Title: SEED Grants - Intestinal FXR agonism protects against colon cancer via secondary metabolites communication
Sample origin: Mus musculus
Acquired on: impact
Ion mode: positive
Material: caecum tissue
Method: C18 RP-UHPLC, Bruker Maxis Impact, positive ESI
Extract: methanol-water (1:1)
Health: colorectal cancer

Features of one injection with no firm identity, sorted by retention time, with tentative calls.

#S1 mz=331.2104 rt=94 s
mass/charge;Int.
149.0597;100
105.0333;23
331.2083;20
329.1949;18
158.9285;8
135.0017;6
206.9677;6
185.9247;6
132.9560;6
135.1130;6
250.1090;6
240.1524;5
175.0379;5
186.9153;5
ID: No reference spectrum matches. Ranked ion formulas (unconfirmed): C17H31O6+ (50% of fragment height). The first would be C17H30O6 as [M+H]+. Under C17H31O6+: assigned ions: 149.0597 C9H9O2+, 105.0333 C7H5O+.

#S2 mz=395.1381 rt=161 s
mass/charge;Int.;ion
204.0426;100;
395.1377;88;C17H23N4O5S+ precursor
156.0109;79;C6H6NO2S+
186.0321;54;
124.0850;54;
108.0441;44;C6H6NO+
99.0445;25;C5H7O2+
272.0583;23;C11H14NO5S+
174.0875;22;C6H12N3O3+
124.0429;20;C3H10NO2S+
117.0547;19;C5H9O3+
279.0895;13;C12H15N4O2S+
213.1040;10;C10H17N2OS+
206.0803;10;C11H12NO3+
ID: C17H23N4O5S+; most likely C17H22N4O5S as [M+H]+. No structure assigned. Likely class: Benzene and substituted derivatives. Confidence 0.89.
Ranked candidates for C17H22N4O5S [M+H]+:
  Cc1cc(C)nc(NS(=O)(=O)c2ccc(NC3CC(O)C(CO)O3)cc2)n1 (in silico), p=0.17
  not listed, p=0.83

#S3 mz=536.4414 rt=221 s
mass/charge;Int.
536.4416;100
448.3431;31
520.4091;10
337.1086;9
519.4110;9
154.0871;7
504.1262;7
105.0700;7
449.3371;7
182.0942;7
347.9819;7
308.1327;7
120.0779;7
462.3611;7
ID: Best ion formula, uncertain: C31H58N3O4+. This scan alone may not settle the call.

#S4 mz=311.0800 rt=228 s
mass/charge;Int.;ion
156.0763;100;C6H10N3O2+
108.0439;39;C6H6NO+
156.0107;29;C6H6NO2S+
311.0799;22;C12H15N4O4S+ precursor
154.0607;18;C6H8N3O2+
245.1024;17;C12H13N4O2+ (H2O2S lost)
218.0224;14;C6H8N3O4S+ (C6H7N lost)
173.0569;13;C9H7N3O+•
230.0797;8;
141.0527;8;
157.0792;8;
155.0674;8;
92.0506;5;
109.0466;4;
ID: Likely Sulfadimethoxine, COc1cc(NS(=O)(=O)c2ccc(N)cc2)nc(OC)n1 (C12H14N4O4S, [M+H]+). Likely class: Benzene and substituted derivatives. Confidence 0.78.
Ranked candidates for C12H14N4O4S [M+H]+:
  Sulfadimethoxine, COc1cc(NS(=O)(=O)c2ccc(N)cc2)nc(OC)n1, p=0.78
  sulphamoprine, COc1cc(OC)nc(NS(=O)(=O)c2ccc(N)cc2)n1, p=0.09
  Sulfadoxine, COc1ncnc(NS(=O)(=O)c2ccc(N)cc2)c1OC, p=0.05
  not listed, p=0.08

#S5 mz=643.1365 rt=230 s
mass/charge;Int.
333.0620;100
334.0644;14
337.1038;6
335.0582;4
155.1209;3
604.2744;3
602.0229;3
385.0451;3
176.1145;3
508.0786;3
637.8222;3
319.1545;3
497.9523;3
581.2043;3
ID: Best ion formula, uncertain: C24H28N8NaO8S2+. Confidence 0.79.

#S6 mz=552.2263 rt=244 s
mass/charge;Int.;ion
197.1184;100;C14H15N+•
263.0612;64;C6H15O11+
196.1101;16;
198.1202;13;
183.1030;8;
262.0522;7;
550.2185;6;
331.2162;6;
531.8058;6;
86.0977;6;
322.9517;6;
368.9655;5;
389.1648;5;C14H29O12+
303.8741;5;
ID: Best ion formula, uncertain: C23H38NO14+. This scan alone may not settle the call. Confidence 0.77.

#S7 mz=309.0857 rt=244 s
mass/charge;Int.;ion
263.0806;100;C16H11N2O2+ (CH2O2 lost)
206.0845;31;
207.0898;24;C14H11N2+
264.0841;16;
205.0740;14;C14H9N2+
180.0818;12;
236.0787;8;
281.0957;8;
167.0728;6;
192.0651;6;
118.9354;6;
221.0659;5;
210.8901;5;
142.0185;5;
ID: C17H13N2O4+; most likely C17H12N2O4 as [M+H]+. No structure assigned. This scan alone may not settle the call. Confidence 0.87.
Ranked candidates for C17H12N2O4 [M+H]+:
  Flazin, O=C(O)c1cc2c([nH]c3ccccc32)c(-c2ccc(CO)o2)n1, p=0.38
  Chaetominedione, O=c1[nH]c(O)c2cc3ccccc3nc2c1-c1ccc(CO)o1, p=0.07
  not listed, p=0.55

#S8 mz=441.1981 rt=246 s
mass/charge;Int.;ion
177.0544;100;C10H9O3+
145.0228;22;
265.1563;20;C19H21O+
149.0594;9;C9H9O2+
178.0594;8;
439.1727;8;
222.9083;7;
161.0636;7;
380.9827;7;
350.2443;7;
222.1631;7;
339.2145;6;
436.2474;6;
421.1548;6;
ID: Tentatively Diferuloyl putrescine, COc1cc(C=CC(=O)NCCCCNC(=O)C=Cc2ccc(O)c(OC)c2)ccc1O (C24H28N2O6, [M+H]+). This scan alone may not settle the call. Confidence 0.65.
Ranked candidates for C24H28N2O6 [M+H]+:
  Diferuloyl putrescine, COc1cc(C=CC(=O)NCCCCNC(=O)C=Cc2ccc(O)c(OC)c2)ccc1O, p=0.65
  not listed, p=0.35

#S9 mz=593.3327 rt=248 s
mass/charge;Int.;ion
344.1702;100;C19H24N2O4+•
343.1670;96;C24H23O2+
593.3347;21;C33H45N4O6+ precursor
345.1746;18;
304.1672;12;
468.2516;11;C31H34NO3+
591.3093;7;
469.2596;6;
470.2466;6;
225.1104;5;C12H17O4+
346.1705;5;
410.1169;5;
174.0736;4;
158.0915;4;C6H12N3O2+
ID: Tentatively Urobilinogen, CCC1=C(C)C(Cc2[nH]c(Cc3[nH]c(CC4NC(=O)C(C)=C4CC)c(C)c3CCC(=O)O)c(CCC(=O)O)c2C)NC1=O (C33H44N4O6, [M+H]+). Likely class: Tetrapyrroles and derivatives. Confidence 0.56.
Ranked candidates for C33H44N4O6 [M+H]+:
  Urobilinogen, CCC1=C(C)C(Cc2[nH]c(Cc3[nH]c(CC4NC(=O)C(C)=C4CC)c(C)c3CCC(=O)O)c(CCC(=O)O)c2C)NC1=O, p=0.56
  CCC=C(C)C(Cc1[nH]c(C=C2N=C(CC3NC(=O)C(C)=C3CC)C(C)=C2CCC(=O)O)c(CCC(=O)O)c1C)NC=O, p=0.04
  not listed, p=0.40

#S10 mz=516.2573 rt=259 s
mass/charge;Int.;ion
211.1342;100;C15H17N+•
197.1175;30;C11H17O3+
212.1367;15;
516.2573;11;C28H38NO8+ precursor
210.1284;7;
196.1144;4;
198.1233;2;
255.1349;1;
134.0437;1;
473.9212;1;
438.1676;1;
380.0467;1;
239.1518;1;
177.0813;1;
ID: Best ion formula, uncertain: C28H38NO8+. This scan alone may not settle the call. Confidence 0.64.

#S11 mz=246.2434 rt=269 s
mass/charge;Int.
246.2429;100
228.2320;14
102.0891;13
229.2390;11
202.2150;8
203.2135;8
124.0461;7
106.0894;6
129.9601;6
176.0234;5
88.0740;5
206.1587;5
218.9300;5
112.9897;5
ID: Ion formula C14H32NO2+; adduct and structure open. This scan alone may not settle the call.

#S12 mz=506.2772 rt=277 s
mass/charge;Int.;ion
355.2635;100;C21H39O2S+
373.2764;27;C21H41O3S+
213.1624;22;C16H21+
356.2639;22;
135.0022;15;
313.2170;14;C18H33O2S+
187.1458;11;
241.1922;10;
326.0768;9;
114.0732;9;
123.0813;9;
278.0936;9;
240.1949;9;C14H26NO2+
355.2303;8;
ID: C24H44NO8S+; most likely C24H40O8S as [M+NH4]+. No structure assigned. Likely class: Steroids and steroid derivatives. Confidence 0.79.
Ranked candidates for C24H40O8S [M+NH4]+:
  Cholic acid 3-sulfate, CC(CCC(=O)O)C1CCC2C3C(O)CC4CC(OS(=O)(=O)O)CCC4(C)C3CC(O)C12C, p=0.22
  CC(CCC(=O)OS(=O)(=O)O)C1CCC2C3C(O)CC4CC(O)CCC4(C)C3CC(O)C12C, p=0.03
  not listed, p=0.75

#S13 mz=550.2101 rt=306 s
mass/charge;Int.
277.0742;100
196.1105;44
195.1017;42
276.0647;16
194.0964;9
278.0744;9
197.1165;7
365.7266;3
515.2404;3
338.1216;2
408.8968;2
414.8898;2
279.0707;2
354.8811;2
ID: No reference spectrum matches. Ranked ion formulas (unconfirmed): C27H36NO9S+ (83% of fragment height).

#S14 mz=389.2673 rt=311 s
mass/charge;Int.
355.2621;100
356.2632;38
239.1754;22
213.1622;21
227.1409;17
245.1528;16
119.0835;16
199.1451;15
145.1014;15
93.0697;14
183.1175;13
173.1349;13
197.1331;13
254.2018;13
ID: Ion formula C24H37O4+; adduct and structure open.

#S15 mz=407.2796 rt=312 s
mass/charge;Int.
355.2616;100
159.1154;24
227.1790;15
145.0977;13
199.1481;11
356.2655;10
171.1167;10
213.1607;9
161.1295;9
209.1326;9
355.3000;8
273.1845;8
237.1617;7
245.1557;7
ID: Best ion formula, uncertain: C24H39O5+.

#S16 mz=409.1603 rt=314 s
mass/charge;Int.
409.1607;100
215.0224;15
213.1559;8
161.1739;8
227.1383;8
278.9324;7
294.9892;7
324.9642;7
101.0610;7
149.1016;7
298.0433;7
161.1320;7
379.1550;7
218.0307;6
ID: Best ion formula, uncertain: C22H26NaO6+. This scan alone may not settle the call.

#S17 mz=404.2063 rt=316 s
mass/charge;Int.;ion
121.0637;100;C8H9O+
105.0685;49;
93.0695;30;C7H9+
353.2453;23;
135.1161;19;C10H15+
343.2635;16;
81.0357;13;
145.1072;12;
111.0490;10;
129.0204;9;
208.0778;9;
335.2339;8;
105.0934;8;
237.1725;8;
ID: Best ion formula, uncertain: C22H30NO6+. Confidence 0.54.

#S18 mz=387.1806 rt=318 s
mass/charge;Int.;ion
229.1066;100;C11H17O5+
230.1140;48;
231.1205;26;C11H19O5+
216.0995;9;
106.0645;9;
215.0912;9;C10H15O5+
157.0475;8;
293.0778;8;
257.1050;7;
320.1589;6;
248.9168;6;
156.0087;5;
255.1642;5;
269.0836;5;
ID: Tentatively Cc1ccc(C2OC3COC(c4ccc(C)cc4)OC3C(C(O)CO)O2)cc1 (C22H26O6, [M+H]+). This scan alone may not settle the call. Confidence 0.61.
Ranked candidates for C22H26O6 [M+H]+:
  Cc1ccc(C2OC3COC(c4ccc(C)cc4)OC3C(C(O)CO)O2)cc1, p=0.61
  not listed, p=0.39

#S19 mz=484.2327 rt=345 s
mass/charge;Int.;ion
211.0966;100;C12H11N4+
210.0901;13;C14H12NO+
212.1001;13;
183.1014;13;C10H15O3+
184.0872;5;
213.1014;2;
182.0949;1;
331.2520;1;
166.0826;1;
225.1054;1;
ID: Tentatively CN(C(=O)Oc1cccc(-c2ccc(N3CCOCC3)cc2)c1)C1(c2ccnc(C#N)n2)CCCC1 or a related isomer (C28H29N5O3, [M+H]+). Confidence 0.51.

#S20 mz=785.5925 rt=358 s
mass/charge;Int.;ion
357.2772;100;C24H37O2+
358.2829;17;
355.2638;12;C24H35O2+
339.2687;10;C24H35O+
373.2717;7;C24H37O3+
337.2492;5;
247.1663;5;
215.1786;4;
201.1595;3;
181.1221;3;
321.2600;3;
340.2724;3;
161.1303;3;
135.1125;3;
ID: Ion formula C48H81O8+; adduct and structure open. This scan alone may not settle the call. Confidence 0.97.

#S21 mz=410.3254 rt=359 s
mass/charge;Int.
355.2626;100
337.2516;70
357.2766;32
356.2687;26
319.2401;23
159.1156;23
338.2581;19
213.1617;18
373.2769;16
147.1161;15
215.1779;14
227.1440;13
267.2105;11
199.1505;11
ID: Ion formula C24H44NO4+; adduct and structure open. Some main peaks are unassigned, so the spectrum may be mixed.

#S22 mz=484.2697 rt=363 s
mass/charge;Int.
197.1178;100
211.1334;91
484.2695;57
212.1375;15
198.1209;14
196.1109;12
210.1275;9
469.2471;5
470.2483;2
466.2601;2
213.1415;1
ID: Best ion formula, uncertain: C31H35N2O3+. What was isolated is the M+1 isotope of that ion.

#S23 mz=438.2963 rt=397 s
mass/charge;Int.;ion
266.2841;100;C18H36N+
284.2928;38;C18H38NO+
267.2893;20;
155.0088;16;C3H8O5P+
364.2639;9;
337.2047;7;
324.7831;6;
123.1174;6;
107.0866;6;
276.9405;5;
185.0965;5;C13H13O+
143.0838;5;
381.2694;5;
111.0793;5;C7H11O+
ID: Likely the lipid LPE O-16:1 (C21H44NO6P, [M+H]+). Confidence 0.76.

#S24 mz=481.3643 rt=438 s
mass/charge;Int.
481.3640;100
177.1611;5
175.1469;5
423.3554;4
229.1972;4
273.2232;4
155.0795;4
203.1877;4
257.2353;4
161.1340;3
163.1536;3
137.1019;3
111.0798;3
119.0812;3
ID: Ion formula C30H50NaO3+; adduct and structure open. This scan alone may not settle the call.

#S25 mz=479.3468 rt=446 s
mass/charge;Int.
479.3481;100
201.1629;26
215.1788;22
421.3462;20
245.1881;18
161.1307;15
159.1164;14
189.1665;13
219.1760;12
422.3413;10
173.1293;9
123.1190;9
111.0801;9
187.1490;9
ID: Best ion formula, uncertain: C30H48NaO3+. This scan alone may not settle the call.

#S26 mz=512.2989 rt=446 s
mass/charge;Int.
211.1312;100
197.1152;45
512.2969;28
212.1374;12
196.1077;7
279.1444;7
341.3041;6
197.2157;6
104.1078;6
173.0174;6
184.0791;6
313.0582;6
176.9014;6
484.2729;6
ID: Best ion formula, uncertain: C33H39N2O3+. What was isolated is the M+1 isotope of that ion. Confidence 0.58.

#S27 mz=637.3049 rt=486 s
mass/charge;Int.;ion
581.2420;100;C29H43O8P2+ (C4H8 lost)
393.0864;53;C15H23O8P2+
525.1768;47;C25H35O8P2+
337.0223;38;C11H15O8P2+
582.2464;27;
637.3008;18;C33H51O8P2+ precursor
394.0883;12;
526.1787;12;
469.1155;9;C21H27O8P2+
239.0498;7;
147.1151;6;
338.0265;5;
583.2474;4;
260.9887;4;
ID: Best ion formula, uncertain: C33H51O8P2+. Confidence 0.58.
Ranked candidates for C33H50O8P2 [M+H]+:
  CC(C)(C)c1ccc(OP2(=O)OCC3(CO2)COP(=O)(Oc2ccc(C(C)(C)C)cc2C(C)(C)C)OC3)c(C(C)(C)C)c1, p=0.47
  not listed, p=0.53

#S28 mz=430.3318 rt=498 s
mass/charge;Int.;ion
120.0808;100;C8H10N+
166.0853;36;C9H12NO2+
121.0838;10;
131.0512;8;
121.0992;6;
385.2089;5;
147.1180;5;
229.1938;5;C17H25+
161.1414;5;
191.0005;4;
105.0678;4;
176.1575;4;
215.1434;4;C15H19O+
239.0757;4;
ID: Ion formula C27H44NO3+; adduct and structure open. This scan alone may not settle the call. Confidence 0.96.

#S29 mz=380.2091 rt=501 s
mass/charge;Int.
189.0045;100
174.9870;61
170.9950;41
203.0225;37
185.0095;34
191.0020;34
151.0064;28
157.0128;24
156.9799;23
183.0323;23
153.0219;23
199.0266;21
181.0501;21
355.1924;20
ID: Reads as metal adduct ion. Confidence 0.60.
